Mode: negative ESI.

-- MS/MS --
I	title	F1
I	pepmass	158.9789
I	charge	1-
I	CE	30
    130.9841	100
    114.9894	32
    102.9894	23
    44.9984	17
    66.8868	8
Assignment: Likely magnesium adduct ion: MgC3H3O6-. Estimated probability 0.86. Elutes at 2.1 min.

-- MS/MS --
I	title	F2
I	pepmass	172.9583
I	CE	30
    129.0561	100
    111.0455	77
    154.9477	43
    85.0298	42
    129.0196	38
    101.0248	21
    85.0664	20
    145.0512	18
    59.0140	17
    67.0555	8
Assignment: Mass differences fit H2O to 154.9477. No confident formula. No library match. The spectrum may be mixed. Elutes at 2.1 min.

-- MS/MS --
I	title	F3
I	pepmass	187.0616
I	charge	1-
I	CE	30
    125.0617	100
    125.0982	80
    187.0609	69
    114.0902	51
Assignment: C8H11O5-; most likely C8H12O5 as [M-H]-. No structure assigned. Elutes at 2.1 min.

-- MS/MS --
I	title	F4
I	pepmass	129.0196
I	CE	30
    59.0140	100 C2H3O2- (C3H2O2 lost)
    60.0362	37
    95.9515	33
Assignment: C5H5O4-; most likely C5H6O4 as [M-H]-. No structure assigned. Estimated probability 0.77. The spectrum may be mixed. Elutes at 2.1 min.

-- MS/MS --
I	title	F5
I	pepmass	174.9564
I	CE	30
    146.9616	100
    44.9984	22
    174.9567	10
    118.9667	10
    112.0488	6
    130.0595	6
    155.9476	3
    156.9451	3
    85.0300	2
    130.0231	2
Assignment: Reads as inorganic or metal-containing ion. This scan alone may not settle the call. Estimated probability 0.78. Elutes at 2.2 min.

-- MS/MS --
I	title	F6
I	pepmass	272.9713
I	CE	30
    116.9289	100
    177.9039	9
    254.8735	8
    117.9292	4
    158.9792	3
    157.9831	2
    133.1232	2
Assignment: Reads as inorganic or metal-containing ion. Estimated probability 0.80. The spectrum may be mixed. Elutes at 2.2 min.

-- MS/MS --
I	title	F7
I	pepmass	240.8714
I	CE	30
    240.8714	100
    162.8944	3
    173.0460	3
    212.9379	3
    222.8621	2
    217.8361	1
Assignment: Reads as inorganic or metal-containing ion. Estimated probability 0.80. Elutes at 2.2 min.

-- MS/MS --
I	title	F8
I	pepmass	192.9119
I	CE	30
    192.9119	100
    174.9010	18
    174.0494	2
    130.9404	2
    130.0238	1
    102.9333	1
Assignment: Reads as inorganic or metal-containing ion. Estimated probability 0.80. Elutes at 2.1 min.

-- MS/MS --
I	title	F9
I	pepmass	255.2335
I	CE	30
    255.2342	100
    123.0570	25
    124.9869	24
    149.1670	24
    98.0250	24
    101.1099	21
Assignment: Best ion formula, uncertain: C16H31O2-. Much of the strong signal is not assigned to this ion. The spectrum may be mixed. Elutes at 2.1 min.

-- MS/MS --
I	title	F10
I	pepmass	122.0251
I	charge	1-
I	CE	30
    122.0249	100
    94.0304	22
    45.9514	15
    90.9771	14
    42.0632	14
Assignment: C6H4NO2-; most likely C6H5NO2 as [M-H]-. No structure assigned. Elutes at 2.1 min.

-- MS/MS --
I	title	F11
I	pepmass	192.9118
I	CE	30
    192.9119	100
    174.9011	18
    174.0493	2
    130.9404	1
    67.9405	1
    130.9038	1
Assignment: Reads as inorganic or metal-containing ion. Estimated probability 0.80. Elutes at 2.2 min.

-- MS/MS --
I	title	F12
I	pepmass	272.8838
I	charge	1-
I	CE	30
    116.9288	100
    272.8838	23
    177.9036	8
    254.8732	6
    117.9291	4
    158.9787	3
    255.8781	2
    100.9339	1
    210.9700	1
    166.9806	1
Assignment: Reads as inorganic or metal-containing ion. Estimated probability 0.80. Elutes at 2.2 min.

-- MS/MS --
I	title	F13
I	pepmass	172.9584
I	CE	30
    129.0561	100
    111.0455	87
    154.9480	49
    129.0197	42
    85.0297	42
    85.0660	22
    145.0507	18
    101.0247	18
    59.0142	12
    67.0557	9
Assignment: Mass differences fit H2O to 154.9480. No confident formula. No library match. The spectrum may be mixed. Elutes at 2.1 min.

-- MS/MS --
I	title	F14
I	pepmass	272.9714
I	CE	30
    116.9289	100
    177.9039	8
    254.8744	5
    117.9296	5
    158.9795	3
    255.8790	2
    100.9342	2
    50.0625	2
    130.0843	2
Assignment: Reads as inorganic or metal-containing ion. Estimated probability 0.80. The spectrum may be mixed. Elutes at 2.1 min.

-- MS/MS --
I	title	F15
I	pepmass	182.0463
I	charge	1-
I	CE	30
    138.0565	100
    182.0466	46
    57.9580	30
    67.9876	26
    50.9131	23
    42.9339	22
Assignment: Composition C8H8NO4-; not identified further. Elutes at 2.1 min.

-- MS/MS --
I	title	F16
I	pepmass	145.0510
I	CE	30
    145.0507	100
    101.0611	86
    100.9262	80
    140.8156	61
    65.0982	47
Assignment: Composition C6H9O4-; not identified further. Much of the strong signal is not assigned to this ion. Elutes at 2.1 min.

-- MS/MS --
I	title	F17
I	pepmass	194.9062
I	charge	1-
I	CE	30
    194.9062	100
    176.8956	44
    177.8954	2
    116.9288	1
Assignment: Reads as inorganic or metal-containing ion. Estimated probability 0.80. Elutes at 2.0 min.

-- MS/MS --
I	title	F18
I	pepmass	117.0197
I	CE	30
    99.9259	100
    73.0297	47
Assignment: C4H5O4-; most likely C4H6O4 as [M-H]-. No structure assigned. The spectrum may be mixed. Elutes at 2.1 min.

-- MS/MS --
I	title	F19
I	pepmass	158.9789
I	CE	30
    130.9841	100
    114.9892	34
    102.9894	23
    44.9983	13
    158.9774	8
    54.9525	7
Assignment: Likely magnesium adduct ion: MgC3H3O6-. Estimated probability 0.86. Elutes at 2.2 min.

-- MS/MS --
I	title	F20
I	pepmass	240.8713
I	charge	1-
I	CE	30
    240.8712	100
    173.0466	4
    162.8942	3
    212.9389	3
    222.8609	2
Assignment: Reads as inorganic or metal-containing ion. Estimated probability 0.80. Elutes at 2.1 min.

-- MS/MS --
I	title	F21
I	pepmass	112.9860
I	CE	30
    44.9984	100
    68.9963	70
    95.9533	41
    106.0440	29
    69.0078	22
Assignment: Composition C2F3O2-; not identified further. Much of the strong signal is not assigned to this ion. Elutes at 2.1 min.

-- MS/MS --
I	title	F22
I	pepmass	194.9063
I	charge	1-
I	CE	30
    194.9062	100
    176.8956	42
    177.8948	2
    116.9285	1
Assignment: Reads as inorganic or metal-containing ion. Estimated probability 0.80. Elutes at 2.2 min.

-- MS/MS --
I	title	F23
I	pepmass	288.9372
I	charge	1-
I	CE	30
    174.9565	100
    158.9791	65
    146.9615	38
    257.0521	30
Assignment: Reads as inorganic or metal-containing ion. Estimated probability 0.65. Elutes at 2.1 min.

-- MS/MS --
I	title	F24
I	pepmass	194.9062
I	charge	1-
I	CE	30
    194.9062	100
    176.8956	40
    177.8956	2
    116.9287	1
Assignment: Reads as inorganic or metal-containing ion. Estimated probability 0.80. Elutes at 2.1 min.

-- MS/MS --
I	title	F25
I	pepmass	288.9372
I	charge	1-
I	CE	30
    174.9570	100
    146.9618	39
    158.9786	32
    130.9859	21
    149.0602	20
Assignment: Reads as inorganic or metal-containing ion. Estimated probability 0.65. Elutes at 2.2 min.

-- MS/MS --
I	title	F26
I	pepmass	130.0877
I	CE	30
    130.0877	100 C6H12NO2- precursor
    59.0140	13 C2H3O2- (C4H9N lost)
    85.0658	12 C5H9O- (CH3NO lost)
    52.0357	10
Assignment: C6H12NO2-; most likely C6H13NO2 as [M-H]-. No structure assigned. Estimated probability 0.86. Elutes at 2.1 min.
Candidates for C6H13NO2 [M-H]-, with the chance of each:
  3-[(hydroxyamino)methyl]pentan-2-one, CCC(CNO)C(C)=O (0.15)
  2-hydroxy-3-methylpentanamide, CCC(C)C(O)C(N)=O (0.06)
  beta-Homovaline, CC(C)C(N)CC(=O)O (0.03)
  none of these (0.76)

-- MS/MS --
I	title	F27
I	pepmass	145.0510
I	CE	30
    145.0513	100 C6H9O4- precursor
    100.9269	90
    57.0350	54 C3H5O- (C3H4O3 lost)
    71.0499	52 C4H7O- (C2H2O3 lost)
    127.0411	48 C6H7O3- (H2O lost)
Assignment: Composition C6H9O4-; not identified further. Estimated probability 0.99. Elutes at 2.1 min.

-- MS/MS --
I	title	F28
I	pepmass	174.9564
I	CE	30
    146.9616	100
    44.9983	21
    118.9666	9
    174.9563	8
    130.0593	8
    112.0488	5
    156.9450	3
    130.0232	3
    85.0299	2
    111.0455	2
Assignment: Reads as inorganic or metal-containing ion. Estimated probability 0.80. Elutes at 2.1 min.

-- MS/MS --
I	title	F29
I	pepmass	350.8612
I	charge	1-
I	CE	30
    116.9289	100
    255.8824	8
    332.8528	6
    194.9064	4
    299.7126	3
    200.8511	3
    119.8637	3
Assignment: Reads as inorganic or metal-containing ion. Estimated probability 0.80. Elutes at 2.1 min.

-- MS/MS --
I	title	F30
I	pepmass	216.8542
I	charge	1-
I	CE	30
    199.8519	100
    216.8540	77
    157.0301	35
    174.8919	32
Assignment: Reads as inorganic or metal-containing ion. This scan alone may not settle the call. Estimated probability 0.78. Elutes at 2.1 min.

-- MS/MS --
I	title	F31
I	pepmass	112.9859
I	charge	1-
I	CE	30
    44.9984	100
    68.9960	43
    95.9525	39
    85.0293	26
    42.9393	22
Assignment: Composition C2F3O2-; not identified further. Much of the strong signal is not assigned to this ion. Elutes at 2.2 min.

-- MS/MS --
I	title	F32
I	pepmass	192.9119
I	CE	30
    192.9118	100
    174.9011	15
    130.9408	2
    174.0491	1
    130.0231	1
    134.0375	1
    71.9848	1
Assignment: Reads as inorganic or metal-containing ion. Estimated probability 0.80. Elutes at 2.1 min.

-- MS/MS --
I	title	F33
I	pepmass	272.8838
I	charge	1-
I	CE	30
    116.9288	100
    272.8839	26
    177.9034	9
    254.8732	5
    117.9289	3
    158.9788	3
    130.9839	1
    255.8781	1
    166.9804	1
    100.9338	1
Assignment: Reads as inorganic or metal-containing ion. Estimated probability 0.80. Elutes at 2.1 min.

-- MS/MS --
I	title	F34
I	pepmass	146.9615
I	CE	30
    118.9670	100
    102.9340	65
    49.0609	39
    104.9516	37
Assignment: Reads as inorganic or metal-containing ion. Estimated probability 0.65. The spectrum may be mixed. Elutes at 2.1 min.

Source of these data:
Organism or sample type: Staphylococcus xylosus
Instrument: Thermo Orbitrap Exploris 120
Preparation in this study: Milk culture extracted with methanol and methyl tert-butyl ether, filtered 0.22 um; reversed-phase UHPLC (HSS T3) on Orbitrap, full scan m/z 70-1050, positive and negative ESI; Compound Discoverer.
Run details: material: sterilized milk culture; method: negative ion mode; strain: isolate E63; group: psychrophile; treatment: psychrophilic isolate inoculated, 6.5 C for 10 days
Dataset: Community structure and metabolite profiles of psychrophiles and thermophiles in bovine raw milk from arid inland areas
